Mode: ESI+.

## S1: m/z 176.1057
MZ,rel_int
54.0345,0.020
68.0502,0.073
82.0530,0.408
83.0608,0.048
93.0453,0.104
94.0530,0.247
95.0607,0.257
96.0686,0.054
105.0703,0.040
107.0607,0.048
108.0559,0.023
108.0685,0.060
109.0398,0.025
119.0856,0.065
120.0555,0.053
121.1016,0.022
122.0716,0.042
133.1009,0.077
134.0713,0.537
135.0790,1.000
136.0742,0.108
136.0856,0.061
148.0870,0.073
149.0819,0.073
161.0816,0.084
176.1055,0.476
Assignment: Fragments with one fitting formula: 149.0819 C7H9N4+, 148.0870 C8H10N3+, 134.0713 C7H8N3+. No confident formula. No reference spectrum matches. tR 9.7 min.

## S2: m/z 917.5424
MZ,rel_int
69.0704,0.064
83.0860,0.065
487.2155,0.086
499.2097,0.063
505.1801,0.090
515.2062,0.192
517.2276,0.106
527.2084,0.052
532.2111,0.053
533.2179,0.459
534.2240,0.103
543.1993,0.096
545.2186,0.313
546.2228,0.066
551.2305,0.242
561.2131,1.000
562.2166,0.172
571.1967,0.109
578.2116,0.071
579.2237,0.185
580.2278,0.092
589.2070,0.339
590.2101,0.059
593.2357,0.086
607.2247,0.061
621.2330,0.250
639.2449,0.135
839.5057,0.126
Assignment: Fragments with one fitting formula: 83.0860 C6H11+, 69.0704 C5H9+. No confident formula. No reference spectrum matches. tR 9.8 min.

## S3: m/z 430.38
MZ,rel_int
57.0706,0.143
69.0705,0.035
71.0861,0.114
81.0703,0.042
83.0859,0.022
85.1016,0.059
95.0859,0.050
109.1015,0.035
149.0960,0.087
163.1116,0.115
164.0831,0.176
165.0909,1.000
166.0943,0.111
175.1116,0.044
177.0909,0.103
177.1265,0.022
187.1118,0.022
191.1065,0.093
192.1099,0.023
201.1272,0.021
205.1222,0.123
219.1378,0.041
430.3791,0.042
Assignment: Fragments with one fitting formula: 163.1116 C11H15O+, 149.0960 C10H13O+, 71.0861 C5H11+. No confident formula. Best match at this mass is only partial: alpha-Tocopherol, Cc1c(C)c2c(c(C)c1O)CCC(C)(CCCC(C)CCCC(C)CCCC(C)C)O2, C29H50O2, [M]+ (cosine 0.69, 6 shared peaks). tR 9.7 min.

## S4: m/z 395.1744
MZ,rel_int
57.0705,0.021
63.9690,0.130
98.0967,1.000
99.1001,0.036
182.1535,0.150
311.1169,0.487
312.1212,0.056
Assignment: Fragments with one fitting formula: 98.0967 C6H12N+. No confident formula. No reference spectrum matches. tR 9.8 min.

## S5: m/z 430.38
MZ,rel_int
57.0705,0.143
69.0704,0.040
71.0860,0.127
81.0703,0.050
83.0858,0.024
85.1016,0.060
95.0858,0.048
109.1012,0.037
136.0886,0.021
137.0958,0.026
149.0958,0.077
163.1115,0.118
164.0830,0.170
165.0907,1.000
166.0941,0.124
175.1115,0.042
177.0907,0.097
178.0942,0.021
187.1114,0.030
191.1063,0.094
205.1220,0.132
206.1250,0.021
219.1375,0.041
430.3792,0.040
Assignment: Fragments with one fitting formula: 163.1115 C11H15O+, 71.0860 C5H11+, 57.0705 C4H9+. No confident formula. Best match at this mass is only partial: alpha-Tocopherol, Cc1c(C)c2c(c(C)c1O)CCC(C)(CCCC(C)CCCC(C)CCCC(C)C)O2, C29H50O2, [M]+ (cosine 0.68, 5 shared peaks). tR 9.8 min.

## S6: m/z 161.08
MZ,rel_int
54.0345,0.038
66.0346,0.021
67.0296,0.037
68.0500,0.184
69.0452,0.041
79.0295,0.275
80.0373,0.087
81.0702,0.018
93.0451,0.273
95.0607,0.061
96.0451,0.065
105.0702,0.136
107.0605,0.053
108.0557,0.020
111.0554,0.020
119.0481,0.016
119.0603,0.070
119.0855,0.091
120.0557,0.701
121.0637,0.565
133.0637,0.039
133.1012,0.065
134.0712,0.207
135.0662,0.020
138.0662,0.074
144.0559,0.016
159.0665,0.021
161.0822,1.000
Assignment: Fragments with one fitting formula: 93.0451 C5H5N2+, 79.0295 C4H3N2+, 68.0500 C4H6N+. No confident formula. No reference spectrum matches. tR 9.8 min.

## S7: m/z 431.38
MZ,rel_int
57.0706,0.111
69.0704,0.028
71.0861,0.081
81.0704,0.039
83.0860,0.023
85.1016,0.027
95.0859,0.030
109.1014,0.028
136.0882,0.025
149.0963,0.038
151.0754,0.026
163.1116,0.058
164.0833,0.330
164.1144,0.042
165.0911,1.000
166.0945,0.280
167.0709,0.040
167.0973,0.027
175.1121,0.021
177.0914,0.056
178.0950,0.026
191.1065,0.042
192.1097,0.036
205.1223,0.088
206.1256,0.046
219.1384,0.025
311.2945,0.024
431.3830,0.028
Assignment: Fragments with one fitting formula: 163.1116 C11H15O+, 71.0861 C5H11+. No confident formula. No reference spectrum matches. tR 9.8 min.

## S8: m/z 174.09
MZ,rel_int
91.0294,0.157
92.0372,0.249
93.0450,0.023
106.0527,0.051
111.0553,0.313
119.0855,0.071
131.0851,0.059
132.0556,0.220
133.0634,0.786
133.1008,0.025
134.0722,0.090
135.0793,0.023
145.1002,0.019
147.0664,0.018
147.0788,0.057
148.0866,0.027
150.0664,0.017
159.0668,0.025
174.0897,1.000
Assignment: Fragments with one fitting formula: 132.0556 C7H6N3+, 119.0855 C9H11+. No confident formula. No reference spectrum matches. tR 9.8 min.

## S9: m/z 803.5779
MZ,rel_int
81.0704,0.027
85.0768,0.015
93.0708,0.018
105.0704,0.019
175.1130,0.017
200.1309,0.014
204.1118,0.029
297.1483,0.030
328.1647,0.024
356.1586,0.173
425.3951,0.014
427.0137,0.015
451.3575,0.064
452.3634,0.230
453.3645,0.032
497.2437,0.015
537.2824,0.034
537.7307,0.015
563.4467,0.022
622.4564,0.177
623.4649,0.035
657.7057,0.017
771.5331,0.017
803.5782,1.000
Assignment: Fragments with one fitting formula: 105.0704 C8H9+, 81.0704 C6H9+. No confident formula. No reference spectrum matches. tR 9.8 min.

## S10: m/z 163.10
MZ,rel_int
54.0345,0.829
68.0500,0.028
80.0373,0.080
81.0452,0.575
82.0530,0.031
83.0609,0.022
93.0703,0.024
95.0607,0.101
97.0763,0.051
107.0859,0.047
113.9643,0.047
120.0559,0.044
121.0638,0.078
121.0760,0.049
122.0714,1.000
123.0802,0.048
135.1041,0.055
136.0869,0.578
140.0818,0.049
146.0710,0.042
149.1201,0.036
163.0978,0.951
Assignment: Fragments with one fitting formula: 95.0607 C5H7N2+, 81.0452 C4H5N2+. No confident formula. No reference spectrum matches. tR 9.8 min.

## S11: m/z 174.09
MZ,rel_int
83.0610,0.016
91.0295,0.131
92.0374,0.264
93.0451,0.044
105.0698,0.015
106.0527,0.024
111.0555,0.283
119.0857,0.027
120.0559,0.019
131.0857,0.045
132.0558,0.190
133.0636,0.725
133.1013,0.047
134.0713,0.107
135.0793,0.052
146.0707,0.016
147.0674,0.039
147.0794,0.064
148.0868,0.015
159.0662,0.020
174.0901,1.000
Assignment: Fragments with one fitting formula: 134.0713 C7H8N3+, 132.0558 C7H6N3+, 131.0857 C10H11+. No confident formula. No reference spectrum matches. tR 9.8 min.

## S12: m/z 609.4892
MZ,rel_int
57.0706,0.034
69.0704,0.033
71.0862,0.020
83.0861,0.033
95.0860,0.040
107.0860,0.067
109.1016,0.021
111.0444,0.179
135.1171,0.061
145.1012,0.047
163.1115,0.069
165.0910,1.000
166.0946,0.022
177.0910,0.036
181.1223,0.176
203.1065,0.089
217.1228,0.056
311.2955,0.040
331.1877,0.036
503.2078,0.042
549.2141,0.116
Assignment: Fragments with one fitting formula: 111.0444 C6H7O2+, 107.0860 C8H11+. No confident formula. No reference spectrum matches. tR 9.8 min.

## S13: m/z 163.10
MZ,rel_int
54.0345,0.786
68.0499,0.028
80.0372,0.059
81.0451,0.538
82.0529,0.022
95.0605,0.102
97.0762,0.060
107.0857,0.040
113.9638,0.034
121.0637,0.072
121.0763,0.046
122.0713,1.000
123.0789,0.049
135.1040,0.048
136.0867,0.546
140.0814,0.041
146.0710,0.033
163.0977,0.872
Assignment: Fragments with one fitting formula: 81.0451 C4H5N2+. No confident formula. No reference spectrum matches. tR 9.8 min.

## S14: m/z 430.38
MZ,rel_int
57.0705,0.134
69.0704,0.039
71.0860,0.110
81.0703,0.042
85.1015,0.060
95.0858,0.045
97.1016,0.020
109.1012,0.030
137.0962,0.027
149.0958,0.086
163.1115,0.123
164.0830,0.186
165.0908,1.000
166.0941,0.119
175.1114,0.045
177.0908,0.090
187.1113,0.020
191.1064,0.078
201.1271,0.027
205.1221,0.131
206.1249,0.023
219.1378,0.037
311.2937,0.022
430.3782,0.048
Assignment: Fragments with one fitting formula: 85.1015 C6H13+, 71.0860 C5H11+. No confident formula. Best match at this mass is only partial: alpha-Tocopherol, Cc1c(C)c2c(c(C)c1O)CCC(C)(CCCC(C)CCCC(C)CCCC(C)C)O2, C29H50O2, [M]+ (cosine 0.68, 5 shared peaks). tR 9.8 min.

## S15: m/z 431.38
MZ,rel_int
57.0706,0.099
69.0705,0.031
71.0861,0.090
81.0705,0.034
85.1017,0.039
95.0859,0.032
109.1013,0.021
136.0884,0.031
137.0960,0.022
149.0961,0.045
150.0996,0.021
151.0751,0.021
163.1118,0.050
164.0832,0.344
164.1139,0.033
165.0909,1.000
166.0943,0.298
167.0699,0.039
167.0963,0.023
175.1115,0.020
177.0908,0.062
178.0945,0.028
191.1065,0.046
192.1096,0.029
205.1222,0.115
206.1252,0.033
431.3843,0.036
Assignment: Fragments with one fitting formula: 163.1118 C11H15O+, 71.0861 C5H11+. No confident formula. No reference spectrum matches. tR 9.7 min.

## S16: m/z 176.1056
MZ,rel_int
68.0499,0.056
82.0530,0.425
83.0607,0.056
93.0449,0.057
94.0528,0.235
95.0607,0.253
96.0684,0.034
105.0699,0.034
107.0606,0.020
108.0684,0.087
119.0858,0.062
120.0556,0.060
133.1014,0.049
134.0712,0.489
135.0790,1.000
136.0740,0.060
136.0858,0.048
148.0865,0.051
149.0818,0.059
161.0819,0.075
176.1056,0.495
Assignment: Fragments with one fitting formula: 134.0712 C7H8N3+, 120.0556 C6H6N3+, 119.0858 C9H11+. No confident formula. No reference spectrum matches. tR 9.8 min.

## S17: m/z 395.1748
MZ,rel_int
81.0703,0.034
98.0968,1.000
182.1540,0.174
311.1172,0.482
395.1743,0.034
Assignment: Fragments with one fitting formula: 98.0968 C6H12N+. No confident formula. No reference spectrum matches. tR 9.8 min.

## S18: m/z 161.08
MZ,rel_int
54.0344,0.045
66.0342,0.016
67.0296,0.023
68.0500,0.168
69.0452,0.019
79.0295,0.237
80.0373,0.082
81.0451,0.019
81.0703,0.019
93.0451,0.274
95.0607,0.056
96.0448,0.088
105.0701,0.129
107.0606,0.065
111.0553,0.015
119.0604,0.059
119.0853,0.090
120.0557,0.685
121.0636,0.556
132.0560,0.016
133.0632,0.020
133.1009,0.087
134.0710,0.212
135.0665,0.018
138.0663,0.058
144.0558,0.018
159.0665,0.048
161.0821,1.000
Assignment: Fragments with one fitting formula: 134.0710 C7H8N3+, 93.0451 C5H5N2+, 79.0295 C4H3N2+. No confident formula. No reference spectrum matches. tR 9.8 min.

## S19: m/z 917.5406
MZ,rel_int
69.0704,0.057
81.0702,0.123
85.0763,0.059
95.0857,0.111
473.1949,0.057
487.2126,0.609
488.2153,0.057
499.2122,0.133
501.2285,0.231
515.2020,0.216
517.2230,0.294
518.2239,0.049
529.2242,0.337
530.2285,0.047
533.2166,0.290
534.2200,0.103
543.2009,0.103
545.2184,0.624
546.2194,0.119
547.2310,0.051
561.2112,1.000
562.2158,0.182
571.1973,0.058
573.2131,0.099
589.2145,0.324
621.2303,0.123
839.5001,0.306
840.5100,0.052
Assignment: Fragments with one fitting formula: 95.0857 C7H11+, 85.0763 C4H9N2+, 81.0702 C6H9+. No confident formula. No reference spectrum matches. tR 9.7 min.

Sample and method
Sample origin: Euphorbiaceae
MS platform: Q-Exactive Plus
Study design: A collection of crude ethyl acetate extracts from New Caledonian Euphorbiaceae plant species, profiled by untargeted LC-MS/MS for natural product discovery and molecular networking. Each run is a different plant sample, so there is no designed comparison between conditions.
Preparation in this study: Crude EtOAc extracts of plant material; Q-Exactive Plus, data-dependent MS2, positive ionisation mode.
This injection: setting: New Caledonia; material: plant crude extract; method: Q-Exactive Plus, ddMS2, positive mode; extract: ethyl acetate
Title: New Caledonian Euphorbiaceae part1
Tags: euphorbiaceae, new-caledonia
Repository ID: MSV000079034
